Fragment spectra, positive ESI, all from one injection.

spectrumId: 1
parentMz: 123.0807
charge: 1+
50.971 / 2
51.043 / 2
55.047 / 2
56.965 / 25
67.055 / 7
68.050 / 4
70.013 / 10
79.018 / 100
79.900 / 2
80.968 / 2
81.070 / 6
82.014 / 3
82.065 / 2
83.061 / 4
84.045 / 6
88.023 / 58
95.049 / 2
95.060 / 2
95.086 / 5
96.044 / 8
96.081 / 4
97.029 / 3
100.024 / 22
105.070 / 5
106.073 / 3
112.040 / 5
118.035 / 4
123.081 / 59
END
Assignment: Likely formula C8H10O ([M+H]+, ion C8H11O+). Eluted at 3.2 min.

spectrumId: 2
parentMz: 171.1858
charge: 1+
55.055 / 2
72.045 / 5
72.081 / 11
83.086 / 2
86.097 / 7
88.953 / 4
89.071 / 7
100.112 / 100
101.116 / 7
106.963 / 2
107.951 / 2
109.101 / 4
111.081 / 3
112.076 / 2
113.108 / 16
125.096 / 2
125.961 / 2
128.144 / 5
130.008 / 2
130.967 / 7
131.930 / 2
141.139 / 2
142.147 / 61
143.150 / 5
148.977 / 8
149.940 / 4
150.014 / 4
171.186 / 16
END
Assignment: Likely formula C10H22N2 ([M+H]+, ion C10H23N2+). Estimated probability 0.89. Eluted at 3.1 min.
Peak formulas, by exact mass: 72.081 C4H10N+ loss of C6H13N; 86.097 C5H12N+ loss of C5H11N; 100.112 C6H14N+ loss of C4H9N; 113.108 C6H13N2+ loss of C4H10; 128.144 C8H18N+ loss of C2H5N; 171.186 C10H23N2+ precursor
Ranked candidates for C10H22N2 [M+H]+: N,N,N',N'-tetraethylethene-1,2-diamine, CCN(C=CN(CC)CC)CC, p=17%; something else, p=83%

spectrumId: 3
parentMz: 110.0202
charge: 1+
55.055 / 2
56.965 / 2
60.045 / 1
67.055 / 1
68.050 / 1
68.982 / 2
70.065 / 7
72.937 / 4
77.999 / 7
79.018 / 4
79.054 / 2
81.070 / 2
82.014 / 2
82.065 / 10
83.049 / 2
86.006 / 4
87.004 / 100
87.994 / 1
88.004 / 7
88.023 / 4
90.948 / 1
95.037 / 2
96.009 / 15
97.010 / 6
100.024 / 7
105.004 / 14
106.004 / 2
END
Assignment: Reads as magnesium adduct ion (MgC2H4N3O+). Estimated probability 0.91. Eluted at 3.1 min.

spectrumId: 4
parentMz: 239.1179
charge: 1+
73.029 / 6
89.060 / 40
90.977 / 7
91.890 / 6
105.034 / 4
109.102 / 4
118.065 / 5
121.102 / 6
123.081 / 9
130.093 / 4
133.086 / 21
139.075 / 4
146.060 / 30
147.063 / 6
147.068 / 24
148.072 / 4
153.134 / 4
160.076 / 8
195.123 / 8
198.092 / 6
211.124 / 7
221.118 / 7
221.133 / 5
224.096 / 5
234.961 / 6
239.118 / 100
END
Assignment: Best ion formula, uncertain: C15H15N2O+. This scan alone may not settle the call. Eluted at 3.2 min.

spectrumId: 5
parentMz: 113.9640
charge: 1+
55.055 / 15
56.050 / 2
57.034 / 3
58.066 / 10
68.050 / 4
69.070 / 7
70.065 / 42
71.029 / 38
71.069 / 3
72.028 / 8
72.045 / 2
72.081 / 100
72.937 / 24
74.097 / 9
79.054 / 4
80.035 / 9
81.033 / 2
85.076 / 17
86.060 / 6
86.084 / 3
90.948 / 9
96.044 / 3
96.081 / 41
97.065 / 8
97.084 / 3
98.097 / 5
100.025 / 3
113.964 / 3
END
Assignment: No formula scored well. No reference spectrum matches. Eluted at 3.4 min.

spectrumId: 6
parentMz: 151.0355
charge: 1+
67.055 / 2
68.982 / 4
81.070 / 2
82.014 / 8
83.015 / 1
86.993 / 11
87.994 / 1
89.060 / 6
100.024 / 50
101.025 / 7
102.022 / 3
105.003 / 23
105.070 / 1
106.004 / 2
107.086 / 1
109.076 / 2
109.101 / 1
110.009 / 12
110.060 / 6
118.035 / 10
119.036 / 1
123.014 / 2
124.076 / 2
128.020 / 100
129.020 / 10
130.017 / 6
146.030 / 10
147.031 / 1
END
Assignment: Reads as magnesium adduct ion (MgC5H7N2O2+). Estimated probability 0.79. Eluted at 3.2 min.

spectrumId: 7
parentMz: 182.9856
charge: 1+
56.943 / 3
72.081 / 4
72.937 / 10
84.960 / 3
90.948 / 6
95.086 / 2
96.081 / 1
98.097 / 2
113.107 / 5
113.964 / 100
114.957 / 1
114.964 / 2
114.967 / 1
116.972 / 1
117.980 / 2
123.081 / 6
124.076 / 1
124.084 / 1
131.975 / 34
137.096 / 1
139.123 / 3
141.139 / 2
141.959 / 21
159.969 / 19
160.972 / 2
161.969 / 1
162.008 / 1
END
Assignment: Reads as inorganic or metal-containing ion. Estimated probability 0.80. Eluted at 3.5 min.

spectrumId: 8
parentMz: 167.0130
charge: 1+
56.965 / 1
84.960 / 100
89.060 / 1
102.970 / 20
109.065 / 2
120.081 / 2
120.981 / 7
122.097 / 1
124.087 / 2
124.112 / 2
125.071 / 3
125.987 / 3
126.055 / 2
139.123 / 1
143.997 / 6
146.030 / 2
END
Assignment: Reads as inorganic or metal-containing ion. Estimated probability 0.80. Eluted at 3.4 min.

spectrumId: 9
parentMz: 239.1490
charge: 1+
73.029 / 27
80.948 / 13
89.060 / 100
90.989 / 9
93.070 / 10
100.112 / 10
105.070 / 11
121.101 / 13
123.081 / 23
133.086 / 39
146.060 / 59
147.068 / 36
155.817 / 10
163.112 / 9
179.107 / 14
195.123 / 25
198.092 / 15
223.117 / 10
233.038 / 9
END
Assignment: [M+H]+ of C10H22O6; best candidate, uncertain: pentaethylene glycol, OCCOCCOCCOCCOCCO. Estimated probability 0.56. Eluted at 3.3 min.
Peak formulas, by exact mass: 73.029 C3H5O2+; 89.060 C4H9O2+; 93.070 C7H9+; 105.070 C8H9+; 121.101 C9H13+; 123.081 C8H11O+; 133.086 C6H13O3+; 195.123 C8H19O5+ loss of C2H4O; 223.117 C9H19O6+ loss of CH4
Ranked candidates for C10H22O6 [M+H]+: pentaethylene glycol, OCCOCCOCCOCCOCCO, p=56%; something else, p=44%

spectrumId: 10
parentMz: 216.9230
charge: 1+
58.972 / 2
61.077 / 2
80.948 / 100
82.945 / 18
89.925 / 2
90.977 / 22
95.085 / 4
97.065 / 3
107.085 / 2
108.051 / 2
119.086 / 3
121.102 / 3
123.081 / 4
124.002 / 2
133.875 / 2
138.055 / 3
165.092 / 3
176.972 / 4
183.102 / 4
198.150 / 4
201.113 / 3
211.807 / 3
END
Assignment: Reads as salt cluster ion (C2O2ClF3Na3+). Estimated probability 0.97. Eluted at 3.3 min.

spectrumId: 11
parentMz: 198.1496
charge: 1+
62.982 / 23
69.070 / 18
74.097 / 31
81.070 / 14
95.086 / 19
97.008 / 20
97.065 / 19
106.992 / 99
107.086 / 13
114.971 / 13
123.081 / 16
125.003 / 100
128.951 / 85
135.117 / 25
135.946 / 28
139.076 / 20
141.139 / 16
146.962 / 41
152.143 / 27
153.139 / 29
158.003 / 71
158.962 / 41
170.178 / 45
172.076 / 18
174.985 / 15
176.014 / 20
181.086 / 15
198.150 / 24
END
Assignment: Best ion formula, uncertain: C11H20NO2+. Another ion of the same compound would help confirm this. Much of the strong signal is not assigned to this ion. Eluted at 3.2 min.

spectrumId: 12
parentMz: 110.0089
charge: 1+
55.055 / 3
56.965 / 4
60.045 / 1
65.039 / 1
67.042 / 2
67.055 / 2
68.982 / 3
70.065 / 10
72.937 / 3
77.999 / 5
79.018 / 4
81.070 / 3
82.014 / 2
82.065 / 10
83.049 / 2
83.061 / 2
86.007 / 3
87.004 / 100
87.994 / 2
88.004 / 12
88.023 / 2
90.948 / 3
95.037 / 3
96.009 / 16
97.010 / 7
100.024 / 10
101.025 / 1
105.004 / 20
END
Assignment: Reads as magnesium adduct ion (MgC3H4NO2+). Estimated probability 0.94. Eluted at 3.1 min.

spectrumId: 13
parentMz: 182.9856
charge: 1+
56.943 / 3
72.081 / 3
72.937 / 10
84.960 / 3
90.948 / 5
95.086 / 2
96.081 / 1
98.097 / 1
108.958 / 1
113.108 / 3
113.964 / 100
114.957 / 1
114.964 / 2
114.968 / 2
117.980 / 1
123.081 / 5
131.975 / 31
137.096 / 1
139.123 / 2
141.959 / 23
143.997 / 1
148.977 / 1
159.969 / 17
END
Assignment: Reads as inorganic or metal-containing ion. Estimated probability 0.80. Eluted at 3.1 min.

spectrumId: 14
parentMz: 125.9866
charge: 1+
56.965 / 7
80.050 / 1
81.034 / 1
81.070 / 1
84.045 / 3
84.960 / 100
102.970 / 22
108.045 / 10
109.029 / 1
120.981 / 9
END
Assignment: Reads as calcium adduct ion (CaC3H4NO2+). Estimated probability 0.65. Eluted at 3.1 min.

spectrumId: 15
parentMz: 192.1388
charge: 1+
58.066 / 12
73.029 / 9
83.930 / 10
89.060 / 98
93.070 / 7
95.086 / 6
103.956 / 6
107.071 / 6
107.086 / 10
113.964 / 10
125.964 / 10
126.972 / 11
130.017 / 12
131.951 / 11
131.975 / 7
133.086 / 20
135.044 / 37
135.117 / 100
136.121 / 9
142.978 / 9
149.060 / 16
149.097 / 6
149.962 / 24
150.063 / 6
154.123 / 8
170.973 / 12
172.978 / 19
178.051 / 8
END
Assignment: Best ion formula, uncertain: C12H18NO+. May be an in-source fragment. Much of the strong signal is not assigned to this ion. Eluted at 3.1 min.

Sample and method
Acquired on: Q Exactive
Study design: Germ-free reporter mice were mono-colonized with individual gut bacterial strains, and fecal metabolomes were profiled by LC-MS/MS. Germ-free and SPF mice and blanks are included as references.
Run type: blank
Study: Mono-Colonized GF Reporter Mice
Accession: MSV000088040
